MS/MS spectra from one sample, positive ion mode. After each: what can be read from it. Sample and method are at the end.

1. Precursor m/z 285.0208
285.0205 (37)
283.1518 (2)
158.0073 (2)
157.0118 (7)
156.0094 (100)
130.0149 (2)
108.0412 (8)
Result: [M+H]+ of C10H9ClN4O2S, probably Sulfachloropyridazine, Nc1ccc(S(=O)(=O)Nc2ccc(Cl)nn2)cc1. Estimated probability 0.90. Eluted at 156 s.
Structure candidates for C10H9ClN4O2S [M+H]+, most likely first: 90% Sulfachloropyridazine, Nc1ccc(S(=O)(=O)Nc2ccc(Cl)nn2)cc1; 4% Sulfaclozine, Nc1ccc(S(=O)(=O)Nc2cncc(Cl)n2)cc1; 6% not listed

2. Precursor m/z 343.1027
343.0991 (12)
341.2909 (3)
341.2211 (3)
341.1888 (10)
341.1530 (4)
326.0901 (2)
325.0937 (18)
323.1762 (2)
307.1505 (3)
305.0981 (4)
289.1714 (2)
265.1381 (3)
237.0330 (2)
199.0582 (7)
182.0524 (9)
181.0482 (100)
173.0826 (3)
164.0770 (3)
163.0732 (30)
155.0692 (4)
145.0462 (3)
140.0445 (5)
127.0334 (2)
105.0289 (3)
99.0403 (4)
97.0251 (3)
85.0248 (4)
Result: Tentatively COc1cc(C(=O)OCC2OC(O)C(O)C(O)C2O)cc(OC)c1O or a related isomer (C15H20O10, [M+H-H2O]+). This scan alone may not settle the call. Estimated probability 0.51. Eluted at 158 s.
Assigned peaks: 155.0692 C8H11O3+ loss of C7H8O6; 163.0732 C10H11O2+ loss of C5H8O7; 181.0482 C9H9O4+ loss of C6H10O5; 199.0582 C9H11O5+ loss of C6H8O4; 325.0937 C15H17O8+ loss of H2O; 343.0991 precursor
Structure candidates for C15H20O10 [M+H-H2O]+, most likely first: 34% COc1cc(C(=O)OCC2OC(O)C(O)C(O)C2O)cc(OC)c1O; 5% Benzoic acid + 1O, 2MeO, O-Hex, COc1cc(C(=O)OC2OC(CO)C(O)C(O)C2O)cc(OC)c1O; 61% not listed

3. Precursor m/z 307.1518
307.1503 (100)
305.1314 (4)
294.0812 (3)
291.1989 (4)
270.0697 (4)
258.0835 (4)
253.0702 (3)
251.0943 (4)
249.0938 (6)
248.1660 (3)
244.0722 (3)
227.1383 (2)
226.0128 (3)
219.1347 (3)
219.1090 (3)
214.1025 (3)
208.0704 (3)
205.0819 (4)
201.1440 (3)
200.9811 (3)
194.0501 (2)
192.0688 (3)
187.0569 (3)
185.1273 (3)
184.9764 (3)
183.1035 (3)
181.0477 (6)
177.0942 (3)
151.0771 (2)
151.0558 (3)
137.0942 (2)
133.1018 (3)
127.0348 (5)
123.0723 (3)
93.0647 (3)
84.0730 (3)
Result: Ion formula probably C17H23O5+. This scan alone may not settle the call. Eluted at 159 s.

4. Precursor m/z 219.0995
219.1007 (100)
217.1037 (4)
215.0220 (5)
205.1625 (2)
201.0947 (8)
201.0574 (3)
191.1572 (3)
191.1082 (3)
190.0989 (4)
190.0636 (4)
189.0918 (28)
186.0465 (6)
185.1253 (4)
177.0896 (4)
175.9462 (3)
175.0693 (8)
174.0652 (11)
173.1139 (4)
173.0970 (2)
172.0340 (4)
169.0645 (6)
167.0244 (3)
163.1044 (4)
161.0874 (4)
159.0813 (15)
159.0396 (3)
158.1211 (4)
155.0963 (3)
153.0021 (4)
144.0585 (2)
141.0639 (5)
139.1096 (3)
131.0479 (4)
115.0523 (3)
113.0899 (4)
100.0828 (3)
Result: The ion is C13H15O3+. This scan alone may not settle the call. Eluted at 160 s.

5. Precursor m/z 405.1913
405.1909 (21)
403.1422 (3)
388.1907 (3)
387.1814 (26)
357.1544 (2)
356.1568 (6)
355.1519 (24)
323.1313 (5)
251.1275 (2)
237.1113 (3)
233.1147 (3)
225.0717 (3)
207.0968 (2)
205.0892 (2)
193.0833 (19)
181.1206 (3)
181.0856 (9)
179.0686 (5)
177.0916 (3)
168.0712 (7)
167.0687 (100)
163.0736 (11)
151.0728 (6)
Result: Likely formula C22H28O7 ([M+H]+, ion C22H29O7+). Estimated probability 0.84. Eluted at 161 s.
Assigned peaks: 163.0736 C10H11O2+; 167.0687 C9H11O3+; 179.0686 C10H11O3+; 181.0856 C10H13O3+; 193.0833 C11H13O3+; 355.1519 C21H23O5+ loss of CH6O2; 387.1814 C22H27O6+ loss of H2O; 405.1909 precursor
Structure candidates, most likely first: 8% 5,5'-Dimethoxysecoisolariciresinol, COc1cc(CC(CO)C(CO)Cc2cc(OC)c(O)c(OC)c2)cc(OC)c1O as [M+H-H2O]+; 7% COc1cc(CC2COCC2Cc2cc(OC)c(O)c(OC)c2)cc(OC)c1O as [M+H]+ (in silico); 4% COc1cc(CCC(=O)CC(O)CCc2cc(OC)c(O)c(OC)c2)ccc1O as [M+H]+; 4% COc1cc(CCC2CC(O)CC(c3cc(OC)c(O)c(OC)c3)O2)ccc1O as [M+H]+; 77% not listed

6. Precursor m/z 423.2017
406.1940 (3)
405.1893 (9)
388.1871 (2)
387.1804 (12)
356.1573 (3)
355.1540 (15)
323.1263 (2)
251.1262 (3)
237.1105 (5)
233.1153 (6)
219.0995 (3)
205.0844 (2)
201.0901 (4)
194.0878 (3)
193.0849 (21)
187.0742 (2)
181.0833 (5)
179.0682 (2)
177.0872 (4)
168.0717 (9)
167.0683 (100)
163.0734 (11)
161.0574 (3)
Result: Tentatively 5,5'-Dimethoxysecoisolariciresinol, COc1cc(CC(CO)C(CO)Cc2cc(OC)c(O)c(OC)c2)cc(OC)c1O (C22H30O8, [M+H]+). Class: Dibenzylbutane lignans. Estimated probability 0.58. Eluted at 162 s.
Assigned peaks: 163.0734 C10H11O2+; 167.0683 C9H11O3+; 181.0833 C10H13O3+; 193.0849 C11H13O3+; 233.1153 C14H17O3+ loss of C8H14O5; 237.1105 C13H17O4+ loss of C9H14O4; 355.1540 C21H23O5+ loss of CH8O3; 387.1804 C22H27O6+ loss of 2 H2O; 405.1893 C22H29O7+ loss of H2O
Structure candidates for C22H30O8 [M+H]+, most likely first: 58% 5,5'-Dimethoxysecoisolariciresinol, COc1cc(CC(CO)C(CO)Cc2cc(OC)c(O)c(OC)c2)cc(OC)c1O; 42% not listed

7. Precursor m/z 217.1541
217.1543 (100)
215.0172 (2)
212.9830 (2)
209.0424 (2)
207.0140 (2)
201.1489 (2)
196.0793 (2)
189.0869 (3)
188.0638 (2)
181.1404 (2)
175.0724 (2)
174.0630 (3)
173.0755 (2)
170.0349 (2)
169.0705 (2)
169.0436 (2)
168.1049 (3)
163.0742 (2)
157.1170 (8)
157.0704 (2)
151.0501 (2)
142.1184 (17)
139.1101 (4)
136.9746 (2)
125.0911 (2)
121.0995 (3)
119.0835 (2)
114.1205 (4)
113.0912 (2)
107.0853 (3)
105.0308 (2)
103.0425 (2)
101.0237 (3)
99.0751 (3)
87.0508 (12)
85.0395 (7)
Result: Ion formula probably C10H21N2O3+. This scan alone may not settle the call. Eluted at 162 s.

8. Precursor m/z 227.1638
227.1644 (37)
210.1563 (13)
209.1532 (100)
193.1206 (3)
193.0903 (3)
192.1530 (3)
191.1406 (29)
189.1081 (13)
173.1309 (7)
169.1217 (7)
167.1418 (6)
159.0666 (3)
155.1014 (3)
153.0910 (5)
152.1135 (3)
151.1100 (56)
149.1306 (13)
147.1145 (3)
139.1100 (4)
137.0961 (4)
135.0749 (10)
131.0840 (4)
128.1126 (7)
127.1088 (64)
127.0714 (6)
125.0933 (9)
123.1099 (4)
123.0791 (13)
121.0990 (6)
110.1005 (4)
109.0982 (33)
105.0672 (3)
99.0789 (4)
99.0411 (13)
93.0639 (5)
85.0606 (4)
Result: Likely formula C13H22O3 ([M+H]+, ion C13H23O3+). Estimated probability 0.87. Eluted at 162 s.
Assigned peaks: 99.0789 C6H11O+ loss of C7H12O2; 121.0990 C9H13+ loss of C4H10O3; 123.0791 C8H11O+ loss of C5H12O2; 131.0840 C10H11+ loss of C3H12O3; 139.1100 C9H15O+ loss of C4H8O2; 149.1306 C11H17+ loss of C2H6O3; 151.1100 C10H15O+ loss of C3H8O2; 153.0910 C9H13O2+ loss of C4H10O; 167.1418 C11H19O+ loss of C2H4O2; 169.1217 C10H17O2+ loss of C3H6O; 173.1309 C13H17+ loss of 3 H2O; 191.1406 C13H19O+ loss of 2 H2O; 209.1532 C13H21O2+ loss of H2O; 227.1644 precursor
Structure candidates for C13H22O3 [M+H]+, most likely first: 19% 6,6-dimethyl-2,5,10-undecanetrione, CC(=O)CCCC(C)(C)C(=O)CCC(C)=O; 81% not listed

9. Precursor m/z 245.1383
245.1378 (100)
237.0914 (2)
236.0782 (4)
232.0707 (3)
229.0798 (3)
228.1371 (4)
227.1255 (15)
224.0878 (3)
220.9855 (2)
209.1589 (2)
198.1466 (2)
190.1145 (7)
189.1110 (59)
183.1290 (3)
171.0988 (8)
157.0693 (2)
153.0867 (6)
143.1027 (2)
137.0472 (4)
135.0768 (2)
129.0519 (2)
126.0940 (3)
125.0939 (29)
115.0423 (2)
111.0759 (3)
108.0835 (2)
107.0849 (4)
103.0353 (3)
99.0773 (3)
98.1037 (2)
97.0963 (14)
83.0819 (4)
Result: Ion formula probably C12H21O5+. This scan alone may not settle the call. Estimated probability 0.88. Eluted at 163 s.
Assigned peaks: 107.0849 C8H11+ loss of C4H10O5; 125.0939 C8H13O+ loss of C4H8O4; 189.1110 C9H17O4+ loss of C3H4O; 227.1255 C12H19O4+ loss of H2O; 245.1378 precursor

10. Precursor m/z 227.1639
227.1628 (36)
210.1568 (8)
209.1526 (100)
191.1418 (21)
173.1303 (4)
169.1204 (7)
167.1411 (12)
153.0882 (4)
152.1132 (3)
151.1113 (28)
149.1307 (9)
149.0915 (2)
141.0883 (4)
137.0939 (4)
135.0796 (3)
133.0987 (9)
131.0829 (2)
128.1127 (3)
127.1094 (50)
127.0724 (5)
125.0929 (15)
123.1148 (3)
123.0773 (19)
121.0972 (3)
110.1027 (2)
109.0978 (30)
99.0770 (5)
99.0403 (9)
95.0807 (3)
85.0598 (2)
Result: Likely formula C13H22O3 ([M+H]+, ion C13H23O3+). This scan alone may not settle the call. Estimated probability 0.90. Eluted at 164 s.
Assigned peaks: 137.0939 C9H13O+ loss of C4H10O2; 149.1307 C11H17+ loss of C2H6O3; 151.1113 C10H15O+ loss of C3H8O2; 167.1411 C11H19O+ loss of C2H4O2; 169.1204 C10H17O2+ loss of C3H6O; 173.1303 C13H17+ loss of 3 H2O; 191.1418 C13H19O+ loss of 2 H2O; 209.1526 C13H21O2+ loss of H2O; 227.1628 precursor

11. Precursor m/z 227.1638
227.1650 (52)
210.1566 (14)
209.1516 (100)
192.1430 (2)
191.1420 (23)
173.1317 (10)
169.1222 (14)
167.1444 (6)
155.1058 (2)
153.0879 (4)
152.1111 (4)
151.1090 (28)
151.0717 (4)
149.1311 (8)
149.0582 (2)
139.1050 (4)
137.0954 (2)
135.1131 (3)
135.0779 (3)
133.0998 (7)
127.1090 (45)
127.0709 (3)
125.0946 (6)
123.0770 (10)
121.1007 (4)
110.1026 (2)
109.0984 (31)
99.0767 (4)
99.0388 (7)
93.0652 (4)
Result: Likely formula C13H22O3 ([M+H]+, ion C13H23O3+). This scan alone may not settle the call. Estimated probability 0.89. Eluted at 165 s.
Assigned peaks: 125.0946 C8H13O+ loss of C5H10O2; 133.0998 C10H13+ loss of C3H10O3; 149.1311 C11H17+ loss of C2H6O3; 169.1222 C10H17O2+ loss of C3H6O; 173.1317 C13H17+ loss of 3 H2O; 191.1420 C13H19O+ loss of 2 H2O; 209.1516 C13H21O2+ loss of H2O; 227.1650 precursor

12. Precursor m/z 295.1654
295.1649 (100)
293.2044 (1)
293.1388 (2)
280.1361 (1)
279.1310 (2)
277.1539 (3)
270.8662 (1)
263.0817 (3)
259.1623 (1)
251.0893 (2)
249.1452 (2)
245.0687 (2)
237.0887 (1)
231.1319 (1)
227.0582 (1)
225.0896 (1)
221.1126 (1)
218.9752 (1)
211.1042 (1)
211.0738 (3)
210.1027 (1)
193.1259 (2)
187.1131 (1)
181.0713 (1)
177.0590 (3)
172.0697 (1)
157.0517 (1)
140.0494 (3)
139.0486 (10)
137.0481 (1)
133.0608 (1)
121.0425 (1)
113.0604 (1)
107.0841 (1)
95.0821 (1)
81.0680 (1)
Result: The ion is C15H23N2O4+. This scan alone may not settle the call. Eluted at 168 s.

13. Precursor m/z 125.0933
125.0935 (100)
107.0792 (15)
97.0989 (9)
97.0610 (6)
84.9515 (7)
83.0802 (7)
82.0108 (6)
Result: Ion formula probably C6H14NaO+. This scan alone may not settle the call. Eluted at 168 s.

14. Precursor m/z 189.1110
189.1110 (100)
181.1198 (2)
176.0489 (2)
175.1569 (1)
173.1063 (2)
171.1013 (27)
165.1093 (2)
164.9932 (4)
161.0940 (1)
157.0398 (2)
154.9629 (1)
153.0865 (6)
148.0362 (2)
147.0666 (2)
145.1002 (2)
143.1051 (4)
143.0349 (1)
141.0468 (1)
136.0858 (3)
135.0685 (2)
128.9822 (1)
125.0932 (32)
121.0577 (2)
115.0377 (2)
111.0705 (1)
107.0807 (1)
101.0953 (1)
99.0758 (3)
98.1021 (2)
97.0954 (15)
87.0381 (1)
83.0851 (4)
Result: Tentatively Azelaic acid, O=C(O)CCCCCCCC(=O)O (C9H16O4, [M+H]+). Eluted at 168 s.

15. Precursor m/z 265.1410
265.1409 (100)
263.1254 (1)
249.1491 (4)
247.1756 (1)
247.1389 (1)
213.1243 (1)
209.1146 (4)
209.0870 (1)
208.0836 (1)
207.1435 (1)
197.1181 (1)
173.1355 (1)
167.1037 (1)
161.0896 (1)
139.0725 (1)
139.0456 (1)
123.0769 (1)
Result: The ion is C15H21O4+. This scan alone may not settle the call. Eluted at 169 s.

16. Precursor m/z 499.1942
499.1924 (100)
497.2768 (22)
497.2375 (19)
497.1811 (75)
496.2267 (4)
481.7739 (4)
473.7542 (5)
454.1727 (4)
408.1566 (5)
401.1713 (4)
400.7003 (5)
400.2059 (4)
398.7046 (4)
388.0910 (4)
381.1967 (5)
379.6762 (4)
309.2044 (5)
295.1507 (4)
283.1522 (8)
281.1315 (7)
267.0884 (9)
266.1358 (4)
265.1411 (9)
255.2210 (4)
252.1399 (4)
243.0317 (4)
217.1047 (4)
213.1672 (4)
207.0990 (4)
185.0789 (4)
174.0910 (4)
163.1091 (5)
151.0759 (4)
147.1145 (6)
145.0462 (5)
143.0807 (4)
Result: The ion is C25H32NaO9+. This ion alone may not settle the call. Eluted at 170 s.

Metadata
Organism or sample type: Homo sapiens
MS platform: maXis
Material: skin
Clinical group: healthy
Data set: DrugMetabolism
MassIVE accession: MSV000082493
